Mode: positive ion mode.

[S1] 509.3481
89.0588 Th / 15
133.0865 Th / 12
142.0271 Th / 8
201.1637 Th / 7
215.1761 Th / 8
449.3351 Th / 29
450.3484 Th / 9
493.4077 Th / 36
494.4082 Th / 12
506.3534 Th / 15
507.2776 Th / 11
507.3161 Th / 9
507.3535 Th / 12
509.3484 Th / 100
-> Best ion formula, uncertain: C29H49O7+. Eluted at 454 s.

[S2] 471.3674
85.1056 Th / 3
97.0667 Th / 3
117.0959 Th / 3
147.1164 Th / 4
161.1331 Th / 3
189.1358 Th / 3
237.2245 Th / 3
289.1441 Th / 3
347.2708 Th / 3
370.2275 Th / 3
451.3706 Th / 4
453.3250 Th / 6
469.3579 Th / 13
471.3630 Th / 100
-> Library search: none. No formula scored well. Fragments with one fitting formula: 161.1331 C12H17+, 147.1164 C11H15+. Eluted at 456 s.

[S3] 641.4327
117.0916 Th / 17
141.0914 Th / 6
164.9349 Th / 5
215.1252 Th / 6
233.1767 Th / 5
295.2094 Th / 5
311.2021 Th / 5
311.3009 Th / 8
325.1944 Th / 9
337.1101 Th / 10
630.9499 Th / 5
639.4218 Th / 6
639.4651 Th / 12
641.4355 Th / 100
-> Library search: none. No formula scored well. Fragments with one fitting formula: 141.0914 C8H13O2+, 117.0916 C6H13O2+. Eluted at 456 s.

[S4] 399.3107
81.0716 Th / 10
95.0869 Th / 9
97.0656 Th / 49 "C6H9O+"
97.0988 Th / 14
109.0999 Th / 18
123.1154 Th / 10
125.0593 Th / 100 "C7H9O2+"
126.0631 Th / 12
143.0701 Th / 74 "C7H11O3+"
221.2225 Th / 17
239.2370 Th / 58 "C16H31O+"
240.2433 Th / 8
397.2957 Th / 17
399.3112 Th / 19 "C23H43O5+ precursor"
-> Best ion formula, uncertain: C23H43O5+. A better scan would help confirm this. Estimated probability 0.81. Eluted at 457 s.

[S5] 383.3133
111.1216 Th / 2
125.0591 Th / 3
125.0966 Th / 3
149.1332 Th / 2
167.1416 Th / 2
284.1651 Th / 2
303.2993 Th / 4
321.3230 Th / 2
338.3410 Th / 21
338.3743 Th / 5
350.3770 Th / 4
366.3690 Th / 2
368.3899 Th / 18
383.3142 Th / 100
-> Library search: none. No formula scored well. Fragments with one fitting formula: 149.1332 C11H17+, 125.0966 C8H13O+. Eluted at 457 s.

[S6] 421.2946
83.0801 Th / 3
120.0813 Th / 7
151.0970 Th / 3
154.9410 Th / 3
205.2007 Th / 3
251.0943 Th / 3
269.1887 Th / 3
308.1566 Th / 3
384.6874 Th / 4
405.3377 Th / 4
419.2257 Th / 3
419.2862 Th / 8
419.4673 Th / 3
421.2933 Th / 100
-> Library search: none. No formula scored well. Fragments with one fitting formula: 120.0813 C8H10N+. Commonly read as 120.0813 (phenylalanine immonium), though other structures fit. Eluted at 458 s.

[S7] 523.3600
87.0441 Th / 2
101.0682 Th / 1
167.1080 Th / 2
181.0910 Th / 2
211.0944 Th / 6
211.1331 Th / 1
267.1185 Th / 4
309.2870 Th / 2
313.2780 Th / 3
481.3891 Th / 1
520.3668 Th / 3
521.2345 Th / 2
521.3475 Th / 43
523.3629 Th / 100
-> Best ion formula, uncertain: C28H52NaO7+. A better scan would help confirm this. Eluted at 460 s.

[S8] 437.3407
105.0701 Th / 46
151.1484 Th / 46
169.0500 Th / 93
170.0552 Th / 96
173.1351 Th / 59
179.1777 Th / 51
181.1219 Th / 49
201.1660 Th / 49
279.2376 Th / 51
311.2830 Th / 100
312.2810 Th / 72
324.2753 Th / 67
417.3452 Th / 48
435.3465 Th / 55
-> Best ion formula, uncertain: C30H45O2+. A better scan would help confirm this. Eluted at 461 s.

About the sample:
Species: Homo sapiens
Instrument: maXis
Material: feces
Dataset: Danone fermentation study
Repository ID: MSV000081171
